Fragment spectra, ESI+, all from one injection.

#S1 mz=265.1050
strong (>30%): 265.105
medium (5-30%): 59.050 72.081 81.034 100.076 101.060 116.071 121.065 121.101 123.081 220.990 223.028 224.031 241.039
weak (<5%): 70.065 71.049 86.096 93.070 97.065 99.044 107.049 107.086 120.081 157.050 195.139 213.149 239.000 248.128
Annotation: Small ions: 123.081 C8H11O+, 121.101 C9H13+, 121.065 C8H9O+, 116.071 C5H10NO2+, 101.060 C5H9O2+, 100.076 C5H10NO+, 81.034 C5H5O+, 72.081 C4H10N+. No confident formula. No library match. RT = 2.6 min

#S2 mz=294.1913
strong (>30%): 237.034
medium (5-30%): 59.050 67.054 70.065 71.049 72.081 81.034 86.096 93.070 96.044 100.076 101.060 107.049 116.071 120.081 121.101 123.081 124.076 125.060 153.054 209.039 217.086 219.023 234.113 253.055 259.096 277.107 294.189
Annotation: Small ions: 101.060 C5H9O2+, 93.070 C7H9+, 86.096 C5H12N+, 81.034 C5H5O+, 72.081 C4H10N+, 70.065 C4H8N+, 67.054 C5H7+, 59.050 C3H7O+. Often a marker: 86.096 (leucine or isoleucine immonium), 70.065 (proline immonium); isomers are possible. No confident formula. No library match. RT = 2.7 min

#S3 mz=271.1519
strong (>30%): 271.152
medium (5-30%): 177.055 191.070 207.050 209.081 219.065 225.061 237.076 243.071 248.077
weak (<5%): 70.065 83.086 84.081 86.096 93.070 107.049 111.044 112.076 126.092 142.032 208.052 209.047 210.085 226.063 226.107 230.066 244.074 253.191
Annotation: Small ions: 126.092 C7H12NO+, 112.076 C6H10NO+, 93.070 C7H9+, 86.096 C5H12N+, 84.081 C5H10N+, 83.086 C6H11+, 70.065 C4H8N+. No confident formula. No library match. RT = 2.7 min

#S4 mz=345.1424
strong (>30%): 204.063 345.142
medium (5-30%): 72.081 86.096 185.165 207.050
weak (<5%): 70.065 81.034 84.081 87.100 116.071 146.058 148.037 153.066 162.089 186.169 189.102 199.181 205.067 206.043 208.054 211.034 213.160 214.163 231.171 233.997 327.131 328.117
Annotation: Ion formula probably C16H22N2NaO5+. This ion alone may not settle the call. Confidence 0.64. RT = 2.7 min

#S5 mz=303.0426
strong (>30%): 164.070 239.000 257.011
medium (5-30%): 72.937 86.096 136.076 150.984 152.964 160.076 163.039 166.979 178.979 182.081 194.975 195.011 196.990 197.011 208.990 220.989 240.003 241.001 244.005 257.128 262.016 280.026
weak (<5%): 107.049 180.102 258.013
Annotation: Probably not a sample metabolite as such: iron adduct ion, FeC13H15N2O3+. A better scan would help confirm this. Confidence 0.78. RT = 2.7 min

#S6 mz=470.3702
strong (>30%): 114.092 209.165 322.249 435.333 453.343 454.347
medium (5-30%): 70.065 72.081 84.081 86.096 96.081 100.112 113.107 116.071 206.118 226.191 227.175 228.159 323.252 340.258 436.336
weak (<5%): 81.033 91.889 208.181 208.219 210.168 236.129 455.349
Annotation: Neutral losses: NH3 to 453.343, H2O + NH3 to 435.333. Assigned ions: 453.343 C24H45N4O4+, 435.333 C24H43N4O3+, 209.165 C12H21N2O+. [M+NH4]+ of C24H44N4O4; best candidate, uncertain: O=C1CCCCCNC(=O)CCCCCNC(=O)CCCCCNC(=O)CCCCCN1. Confidence 0.59. RT = 2.7 min.
Chance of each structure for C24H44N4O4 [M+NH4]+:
O=C1CCCCCNC(=O)CCCCCNC(=O)CCCCCNC(=O)CCCCCN1 0.59
something else 0.41

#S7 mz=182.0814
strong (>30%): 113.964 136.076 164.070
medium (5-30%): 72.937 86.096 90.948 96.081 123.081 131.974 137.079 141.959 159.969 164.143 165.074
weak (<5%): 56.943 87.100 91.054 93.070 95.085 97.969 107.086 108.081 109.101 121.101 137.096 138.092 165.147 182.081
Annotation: Neutral losses: H2O to 164.070, CH2O2 to 136.076. C9H12NO3+; most likely C9H11NO3 as [M+H]+. No structure assigned. RT = 2.7 min

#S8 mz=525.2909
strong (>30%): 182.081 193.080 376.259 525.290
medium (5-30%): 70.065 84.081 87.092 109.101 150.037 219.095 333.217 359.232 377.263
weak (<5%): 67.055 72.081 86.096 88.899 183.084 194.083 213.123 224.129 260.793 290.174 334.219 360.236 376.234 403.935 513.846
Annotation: Small ions: 109.101 C8H13+, 87.092 C4H11N2+, 84.081 C5H10N+, 70.065 C4H8N+. No confident formula. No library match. RT = 2.7 min

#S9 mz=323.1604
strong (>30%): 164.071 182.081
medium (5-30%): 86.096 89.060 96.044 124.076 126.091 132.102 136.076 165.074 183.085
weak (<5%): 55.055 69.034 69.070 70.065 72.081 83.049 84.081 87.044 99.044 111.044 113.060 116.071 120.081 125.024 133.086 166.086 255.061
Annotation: Assigned ions: 182.081 C9H12NO3+, 164.071 C9H10NO2+, 126.091 C7H12NO+, 124.076 C7H10NO+, 96.044 C5H6NO+, 86.096 C5H12N+. Ion formula probably C16H23N2O5+. Confidence 0.51. RT = 2.8 min

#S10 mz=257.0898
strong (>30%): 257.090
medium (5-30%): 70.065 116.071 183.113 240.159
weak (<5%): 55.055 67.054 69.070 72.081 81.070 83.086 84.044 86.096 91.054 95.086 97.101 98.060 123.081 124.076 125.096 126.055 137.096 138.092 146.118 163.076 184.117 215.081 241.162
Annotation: Ion formula probably C12H14N2NaO3+. This ion alone may not settle the call. Confidence 0.83. RT = 2.8 min

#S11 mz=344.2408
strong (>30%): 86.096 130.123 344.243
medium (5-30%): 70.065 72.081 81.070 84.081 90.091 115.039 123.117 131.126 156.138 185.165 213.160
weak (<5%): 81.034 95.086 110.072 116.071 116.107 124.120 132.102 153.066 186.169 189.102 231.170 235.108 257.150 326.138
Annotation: Small ions: 130.123 C7H16NO+, 123.117 C9H15+, 90.091 C4H12NO+, 86.096 C5H12N+, 84.081 C5H10N+, 81.070 C6H9+, 72.081 C4H10N+, 70.065 C4H8N+. Often a marker: 86.096 (leucine or isoleucine immonium); isomers are possible. No confident formula. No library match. RT = 2.8 min

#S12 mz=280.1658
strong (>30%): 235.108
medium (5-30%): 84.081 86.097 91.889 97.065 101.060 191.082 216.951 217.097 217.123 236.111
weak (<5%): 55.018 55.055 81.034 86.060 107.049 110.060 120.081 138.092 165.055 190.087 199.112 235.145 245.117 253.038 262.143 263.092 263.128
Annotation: Neutral losses: C2H7N to 235.108. Assigned ions: 235.108 C12H15N2O3+, 217.097 C12H13N2O2+. Ion formula probably C14H22N3O3+. Confidence 0.57. RT = 2.8 min

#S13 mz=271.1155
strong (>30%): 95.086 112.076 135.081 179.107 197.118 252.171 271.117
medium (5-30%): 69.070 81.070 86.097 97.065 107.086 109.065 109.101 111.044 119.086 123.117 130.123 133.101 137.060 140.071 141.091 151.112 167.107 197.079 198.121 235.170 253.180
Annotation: Small ions: 135.081 C9H11O+, 112.076 C6H10NO+, 109.065 C7H9O+, 107.086 C8H11+, 97.065 C6H9O+, 95.086 C7H11+, 86.097 C5H12N+, 81.070 C6H9+. Often a marker: 86.097 (leucine or isoleucine immonium); isomers are possible. No confident formula. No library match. RT = 2.8 min

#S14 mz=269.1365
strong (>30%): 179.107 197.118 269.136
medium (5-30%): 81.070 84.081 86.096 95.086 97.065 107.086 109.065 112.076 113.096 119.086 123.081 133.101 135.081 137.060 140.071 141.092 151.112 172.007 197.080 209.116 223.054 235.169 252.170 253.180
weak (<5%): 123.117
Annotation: Neutral losses: C2H4O2 to 209.116. Small ions: 141.092 C8H13O2+, 133.101 C10H13+, 119.086 C9H11+, 112.076 C6H10NO+, 107.086 C8H11+, 95.086 C7H11+, 84.081 C5H10N+, 81.070 C6H9+. Often a marker: 84.081 (lysine or pipecolate immonium); isomers are possible. No confident formula. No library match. RT = 2.8 min

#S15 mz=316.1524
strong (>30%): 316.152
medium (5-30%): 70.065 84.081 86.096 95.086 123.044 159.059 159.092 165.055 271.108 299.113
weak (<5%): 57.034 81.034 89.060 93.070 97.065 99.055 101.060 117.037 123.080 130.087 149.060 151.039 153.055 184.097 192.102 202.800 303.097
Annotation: [M+Na]+ of C16H23NO4; best candidate, uncertain: O=C(CCCCc1ccc(O)c(O)c1)N1CCC(O)CC1. This ion alone may not settle the call. Confidence 0.51. RT = 2.8 min

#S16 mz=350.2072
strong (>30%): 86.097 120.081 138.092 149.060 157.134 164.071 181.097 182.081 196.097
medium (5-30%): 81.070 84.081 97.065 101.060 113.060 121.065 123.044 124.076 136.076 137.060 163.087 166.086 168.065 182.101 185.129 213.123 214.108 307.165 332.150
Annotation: Fragments: 157.134 C8H17N2O+, 86.097 C5H12N+. Ion formula probably C18H28N3O4+. Confidence 0.61. RT = 2.8 min.
Chance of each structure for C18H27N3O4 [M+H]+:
Ala-Ile-Phe, CCC(C)C(NC(=O)C(C)N)C(=O)NC(Cc1ccccc1)C(=O)O 0.07
Leu-Ala-Phe, CC(C)CC(N)C(=O)NC(C)C(=O)NC(Cc1ccccc1)C(=O)O 0.06
Ile-Ala-Phe, CCC(C)C(N)C(=O)NC(C)C(=O)NC(Cc1ccccc1)C(=O)O 0.06
Ala-Leu-Phe, CC(C)CC(NC(=O)C(C)N)C(=O)NC(Cc1ccccc1)C(=O)O 0.05
something else 0.76

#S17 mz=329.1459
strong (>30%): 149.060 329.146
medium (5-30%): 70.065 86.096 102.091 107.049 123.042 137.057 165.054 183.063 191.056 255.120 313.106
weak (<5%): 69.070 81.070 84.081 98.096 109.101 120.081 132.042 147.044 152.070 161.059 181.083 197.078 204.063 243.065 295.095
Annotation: Ion formula probably C16H22N2NaO4+. This ion alone may not settle the call. Confidence 0.52. RT = 2.8 min

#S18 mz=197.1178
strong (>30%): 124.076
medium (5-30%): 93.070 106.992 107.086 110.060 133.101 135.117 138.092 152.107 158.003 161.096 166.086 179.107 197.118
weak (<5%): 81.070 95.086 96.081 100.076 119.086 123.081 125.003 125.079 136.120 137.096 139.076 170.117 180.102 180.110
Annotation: Neutral losses: H2O to 179.107. Main product ions: 179.107 C11H15O2+, 161.096 C11H13O+, 135.117 C10H15+, 133.101 C10H13+, 107.086 C8H11+, 93.070 C7H9+. Ion formula probably C11H17O3+. Some main peaks are unassigned, so the spectrum may be mixed. RT = 2.9 min

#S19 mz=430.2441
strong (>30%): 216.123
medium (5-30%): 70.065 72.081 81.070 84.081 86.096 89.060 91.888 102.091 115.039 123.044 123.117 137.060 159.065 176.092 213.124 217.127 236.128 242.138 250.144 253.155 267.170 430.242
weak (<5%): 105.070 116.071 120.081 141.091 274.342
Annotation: Fragments: 216.123 C10H18NO4+, 159.065 C7H11O4+. Ion formula probably C21H36NO8+. Confidence 0.58. RT = 2.9 min.
Chance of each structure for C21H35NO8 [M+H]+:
CC1(C)CC(OC(=O)CCCC(=O)O)CC(C)(C)N1CCOC(=O)CCCC(=O)O (in silico) 0.14
something else 0.86

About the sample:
Organism: Homo sapiens
Instrument: Q Exactive
Sample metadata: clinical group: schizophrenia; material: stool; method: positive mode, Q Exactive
Dataset: Schizophrenia and aging study
Keywords: Metabolomics, Stool, LC/MS
Accession: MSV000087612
